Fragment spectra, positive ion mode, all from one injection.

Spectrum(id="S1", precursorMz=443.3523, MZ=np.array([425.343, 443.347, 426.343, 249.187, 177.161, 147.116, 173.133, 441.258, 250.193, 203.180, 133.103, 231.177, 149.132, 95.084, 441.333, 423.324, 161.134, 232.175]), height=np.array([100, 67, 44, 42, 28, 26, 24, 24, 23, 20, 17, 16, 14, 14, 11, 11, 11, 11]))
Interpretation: Mass differences fit H2O to 425.343. Small ions: 173.133 C13H17+, 161.134 C12H17+, 149.132 C11H17+. Observed at 7.5 min.

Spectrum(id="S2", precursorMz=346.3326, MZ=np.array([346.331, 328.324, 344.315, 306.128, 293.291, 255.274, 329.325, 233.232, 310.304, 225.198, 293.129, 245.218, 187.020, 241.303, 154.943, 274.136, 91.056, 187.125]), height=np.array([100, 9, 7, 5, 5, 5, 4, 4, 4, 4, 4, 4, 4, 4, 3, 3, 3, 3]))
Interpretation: Tentative composition C20H44NO3+. Observed at 7.5 min.

Spectrum(id="S3", precursorMz=371.2799, MZ=np.array([353.268, 279.231, 81.070, 277.213, 371.283, 261.223, 163.110, 335.267, 355.253, 109.105, 136.063, 183.020, 346.203, 354.255, 243.206, 86.061, 269.182, 99.080]), height=np.array([100, 36, 24, 24, 23, 19, 15, 14, 12, 10, 10, 10, 10, 10, 10, 9, 9, 9]), annotation=["C21H37O4+ loss of H2O", "C18H31O2+ loss of C3H8O3", "C6H9+", "", "precursor", "C18H29O+ loss of C3H10O4", "", "", "", "", "", "", "", "", "", "", "", "C6H11O+"])
Interpretation: The ion is C21H39O5+. This scan alone may not settle the call. Confidence 0.93. Observed at 7.5 min.

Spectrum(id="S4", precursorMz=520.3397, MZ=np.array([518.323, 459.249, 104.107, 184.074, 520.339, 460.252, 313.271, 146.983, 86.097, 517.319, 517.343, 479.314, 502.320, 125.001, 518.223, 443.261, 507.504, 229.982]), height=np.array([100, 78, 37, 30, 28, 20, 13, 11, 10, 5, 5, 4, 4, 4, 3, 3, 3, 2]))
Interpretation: The ion is C26H51NO7P+. Observed at 7.5 min.

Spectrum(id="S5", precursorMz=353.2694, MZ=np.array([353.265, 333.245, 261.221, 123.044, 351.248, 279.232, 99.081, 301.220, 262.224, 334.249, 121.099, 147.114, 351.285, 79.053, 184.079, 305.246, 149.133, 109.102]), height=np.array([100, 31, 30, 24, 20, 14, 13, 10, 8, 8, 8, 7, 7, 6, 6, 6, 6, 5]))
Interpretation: Small ions: 149.133 C11H17+, 109.102 C8H13+, 99.081 C6H11O+. Observed at 7.5 min.

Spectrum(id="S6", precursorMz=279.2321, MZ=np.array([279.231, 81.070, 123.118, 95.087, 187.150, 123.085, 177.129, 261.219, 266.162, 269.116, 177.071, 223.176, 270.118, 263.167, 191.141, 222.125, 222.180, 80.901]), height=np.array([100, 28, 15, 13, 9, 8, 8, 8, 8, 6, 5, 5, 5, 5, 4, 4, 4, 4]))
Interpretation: The ion is C18H31O2+. Observed at 7.5 min.

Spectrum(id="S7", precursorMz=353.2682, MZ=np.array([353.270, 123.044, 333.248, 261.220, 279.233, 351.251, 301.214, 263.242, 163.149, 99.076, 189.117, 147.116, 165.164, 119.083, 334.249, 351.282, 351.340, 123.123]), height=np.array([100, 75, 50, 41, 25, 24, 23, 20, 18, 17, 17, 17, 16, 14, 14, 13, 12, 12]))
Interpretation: Tentative composition C21H37O4+. This scan alone may not settle the call. Observed at 7.5 min.

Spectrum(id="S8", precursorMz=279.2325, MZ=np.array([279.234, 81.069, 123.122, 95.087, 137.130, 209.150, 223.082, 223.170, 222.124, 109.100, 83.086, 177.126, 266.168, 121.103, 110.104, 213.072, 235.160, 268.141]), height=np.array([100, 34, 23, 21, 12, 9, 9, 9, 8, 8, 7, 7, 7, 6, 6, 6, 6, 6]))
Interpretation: The ion is C18H31O2+. Observed at 7.5 min.

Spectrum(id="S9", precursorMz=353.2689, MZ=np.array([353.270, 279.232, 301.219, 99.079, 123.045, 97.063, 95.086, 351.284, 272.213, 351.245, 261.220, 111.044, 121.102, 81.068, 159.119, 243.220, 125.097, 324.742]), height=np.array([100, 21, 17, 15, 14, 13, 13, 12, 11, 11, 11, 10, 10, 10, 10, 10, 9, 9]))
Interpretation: Tentative composition C21H37O4+. Observed at 7.5 min.

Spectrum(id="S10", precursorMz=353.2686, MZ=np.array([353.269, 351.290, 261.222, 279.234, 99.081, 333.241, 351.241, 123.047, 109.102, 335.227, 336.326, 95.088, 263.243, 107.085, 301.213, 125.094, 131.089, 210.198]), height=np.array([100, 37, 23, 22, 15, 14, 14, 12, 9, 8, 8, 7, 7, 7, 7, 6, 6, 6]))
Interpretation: Tentative composition C21H37O4+. This scan alone may not settle the call. Observed at 7.5 min.

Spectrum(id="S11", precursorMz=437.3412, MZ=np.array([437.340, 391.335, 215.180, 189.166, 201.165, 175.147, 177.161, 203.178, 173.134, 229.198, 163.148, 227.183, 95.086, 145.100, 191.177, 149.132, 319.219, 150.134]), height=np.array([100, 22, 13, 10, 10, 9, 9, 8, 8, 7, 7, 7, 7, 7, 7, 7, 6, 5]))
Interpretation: The ion is C30H45O2+. This scan alone may not settle the call. Observed at 7.5 min.

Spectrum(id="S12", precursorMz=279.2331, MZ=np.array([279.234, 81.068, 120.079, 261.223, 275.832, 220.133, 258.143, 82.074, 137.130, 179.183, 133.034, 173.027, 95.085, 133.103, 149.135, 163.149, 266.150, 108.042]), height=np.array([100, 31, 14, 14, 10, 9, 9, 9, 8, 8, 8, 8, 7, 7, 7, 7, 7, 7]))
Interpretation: Mass differences fit H2O to 261.223. Small ions: 163.149 C12H19+, 133.103 C10H13+, 95.085 C7H11+. Observed at 7.6 min.

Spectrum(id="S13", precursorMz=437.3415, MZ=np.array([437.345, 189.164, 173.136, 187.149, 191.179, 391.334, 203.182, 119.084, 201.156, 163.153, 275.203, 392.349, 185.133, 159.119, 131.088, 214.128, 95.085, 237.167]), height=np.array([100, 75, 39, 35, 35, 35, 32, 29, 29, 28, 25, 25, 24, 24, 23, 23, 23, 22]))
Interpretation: The ion is C30H45O2+. Some main peaks are unassigned, so the spectrum may be mixed. Observed at 7.6 min.

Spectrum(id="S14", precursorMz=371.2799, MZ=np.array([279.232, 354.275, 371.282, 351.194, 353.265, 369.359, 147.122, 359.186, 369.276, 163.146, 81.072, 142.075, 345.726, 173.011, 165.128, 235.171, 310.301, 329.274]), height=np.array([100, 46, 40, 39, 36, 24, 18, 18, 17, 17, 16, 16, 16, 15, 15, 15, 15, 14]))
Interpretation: Tentative composition C21H39O5+. Some main peaks are unassigned, so the spectrum may be mixed. Observed at 7.6 min.

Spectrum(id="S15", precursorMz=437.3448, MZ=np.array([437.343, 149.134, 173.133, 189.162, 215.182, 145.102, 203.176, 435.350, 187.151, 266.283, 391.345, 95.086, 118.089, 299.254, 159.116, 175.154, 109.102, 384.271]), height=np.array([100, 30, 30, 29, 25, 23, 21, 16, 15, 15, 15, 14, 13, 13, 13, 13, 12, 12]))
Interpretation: The ion is C30H45O2+. This scan alone may not settle the call. Observed at 7.6 min.

Spectrum(id="S16", precursorMz=424.3419, MZ=np.array([424.340, 219.175, 119.088, 149.096, 159.118, 161.132, 203.179, 147.119, 149.131, 193.166, 109.101, 207.177, 189.166, 187.147, 85.029, 206.168, 233.189, 123.119]), height=np.array([100, 38, 27, 24, 22, 21, 17, 14, 13, 13, 13, 12, 12, 12, 11, 11, 11, 11]), annotation=["precursor", "C15H23O+", "", "C10H13O+", "C12H15+", "C12H17+", "C15H23+", "", "", "", "C8H13+", "", "", "C14H19+", "C4H5O2+", "C14H22O+•", "C16H25O+ loss of C9H21NO3", ""])
Interpretation: Tentative composition C25H46NO4+. Confidence 0.60. Observed at 7.6 min.

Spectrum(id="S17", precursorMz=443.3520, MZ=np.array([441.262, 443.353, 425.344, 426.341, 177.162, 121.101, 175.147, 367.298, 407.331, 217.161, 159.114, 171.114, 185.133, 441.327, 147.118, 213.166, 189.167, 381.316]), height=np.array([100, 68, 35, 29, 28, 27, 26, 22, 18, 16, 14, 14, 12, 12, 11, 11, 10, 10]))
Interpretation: The ion is C29H47O3+. Observed at 7.6 min.

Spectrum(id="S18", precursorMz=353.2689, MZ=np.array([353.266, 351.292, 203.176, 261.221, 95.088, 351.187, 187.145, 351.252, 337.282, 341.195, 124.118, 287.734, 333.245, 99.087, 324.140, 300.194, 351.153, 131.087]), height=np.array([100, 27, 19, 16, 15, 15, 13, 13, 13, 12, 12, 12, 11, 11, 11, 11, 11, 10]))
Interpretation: Small ions: 131.087 C10H11+. Observed at 7.6 min.

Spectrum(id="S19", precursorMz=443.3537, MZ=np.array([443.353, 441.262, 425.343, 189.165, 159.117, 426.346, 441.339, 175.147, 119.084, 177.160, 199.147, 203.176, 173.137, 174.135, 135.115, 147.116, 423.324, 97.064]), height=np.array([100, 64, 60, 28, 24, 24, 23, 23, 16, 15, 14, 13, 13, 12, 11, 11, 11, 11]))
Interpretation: The ion is C29H47O3+. Observed at 7.6 min.

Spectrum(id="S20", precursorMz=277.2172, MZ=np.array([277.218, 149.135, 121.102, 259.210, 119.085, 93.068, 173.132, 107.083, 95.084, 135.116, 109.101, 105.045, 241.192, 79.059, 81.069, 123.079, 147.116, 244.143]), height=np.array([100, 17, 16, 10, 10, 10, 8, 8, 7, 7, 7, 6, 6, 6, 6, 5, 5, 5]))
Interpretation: The ion is C18H29O2+. Observed at 7.7 min.

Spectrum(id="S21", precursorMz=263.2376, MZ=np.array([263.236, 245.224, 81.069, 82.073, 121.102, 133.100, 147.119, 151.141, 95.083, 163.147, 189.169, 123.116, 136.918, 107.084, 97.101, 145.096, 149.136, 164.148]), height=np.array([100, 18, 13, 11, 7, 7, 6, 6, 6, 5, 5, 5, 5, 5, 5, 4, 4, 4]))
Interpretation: The ion is C18H31O+. Observed at 7.7 min.

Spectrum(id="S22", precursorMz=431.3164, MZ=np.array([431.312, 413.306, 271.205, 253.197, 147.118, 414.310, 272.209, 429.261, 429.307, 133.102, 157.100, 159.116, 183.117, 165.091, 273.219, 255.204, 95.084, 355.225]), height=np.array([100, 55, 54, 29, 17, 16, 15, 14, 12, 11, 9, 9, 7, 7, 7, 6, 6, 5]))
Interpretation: Ranked ion formulas (unconfirmed): C27H43O4+ (score 0.93, explains 59%). Under C27H43O4+: fragment formulas: 413.306 C27H41O3+, 271.205 C19H27O+, 253.197 C19H25+, 183.117 C14H15+, 165.091 C10H13O2+, 159.116 C12H15+, 157.100 C12H13+, 147.118 C11H15+, 133.102 C10H13+. Mass differences fit H2O to 413.306. Observed at 7.7 min.

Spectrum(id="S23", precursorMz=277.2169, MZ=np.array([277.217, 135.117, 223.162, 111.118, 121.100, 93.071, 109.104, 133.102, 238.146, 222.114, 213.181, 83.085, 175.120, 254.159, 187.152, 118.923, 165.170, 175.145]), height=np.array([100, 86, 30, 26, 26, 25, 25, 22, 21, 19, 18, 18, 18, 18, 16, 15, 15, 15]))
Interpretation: Tentative composition C18H29O2+. Some main peaks are unassigned, so the spectrum may be mixed. Observed at 7.7 min.

Spectrum(id="S24", precursorMz=299.2587, MZ=np.array([281.248, 263.237, 97.101, 245.227, 83.085, 299.258, 111.117, 282.250, 109.102, 264.242, 123.117, 149.132, 95.085, 81.070, 121.101, 133.102, 125.132, 151.113]), height=np.array([100, 71, 55, 38, 31, 21, 21, 20, 20, 19, 17, 17, 16, 15, 15, 15, 14, 14]), annotation=["C18H33O2+ loss of H2O", "C18H31O+ loss of 2 H2O", "C7H13+", "C18H29+ loss of 3 H2O", "C6H11+", "precursor", "C8H15+ loss of C10H20O3", "", "C8H13+ loss of C10H22O3", "", "C9H15+ loss of C9H20O3", "C11H17+ loss of C7H18O3", "C7H11+", "C6H9+", "C9H13+ loss of C9H22O3", "C10H13+ loss of C8H22O3", "C9H17+ loss of C9H18O3", "C10H15O+ loss of C8H20O2"])
Interpretation: The ion is C18H35O3+. Confidence 1.00. Observed at 7.7 min.

Spectrum(id="S25", precursorMz=281.2480, MZ=np.array([281.249, 263.238, 83.086, 245.227, 97.102, 81.069, 95.086, 121.104, 109.101, 111.117, 149.132, 161.131, 193.160, 179.142, 125.132, 264.240, 119.085, 135.119]), height=np.array([100, 47, 26, 24, 20, 16, 14, 13, 13, 10, 10, 9, 9, 9, 9, 8, 7, 7]), annotation=["precursor", "C18H31O+ loss of H2O", "C6H11+ loss of C12H22O2", "C18H29+ loss of 2 H2O", "C7H13+ loss of C11H20O2", "C6H9+", "C7H11+ loss of C11H22O2", "", "C8H13+ loss of C10H20O2", "C8H15+ loss of C10H18O2", "C11H17+ loss of C7H16O2", "", "C13H21O+ loss of C5H12O", "C12H19O+ loss of C6H14O", "C9H17+ loss of C9H16O2", "", "C9H11+ loss of C9H22O2", ""])
Interpretation: C18H33O2+; most likely C18H32O2 as [M+H]+. No structure assigned. Confidence 0.82. Observed at 7.7 min.

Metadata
Organism: Mus musculus
MS platform: maXis
Study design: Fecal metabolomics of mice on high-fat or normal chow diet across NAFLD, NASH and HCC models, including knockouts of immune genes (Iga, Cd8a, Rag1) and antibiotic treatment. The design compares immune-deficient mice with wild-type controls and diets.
Run details: method: reverse phase C18, ESI positive, maXis Impact HD; strain: FVB; extract: ethanol-water (9:1); antibiotics: none; material: feces; genotype: Cd8a knockout; time: 2-4 months; health: FVB, CD8ko; treatment: normal chow diet
Data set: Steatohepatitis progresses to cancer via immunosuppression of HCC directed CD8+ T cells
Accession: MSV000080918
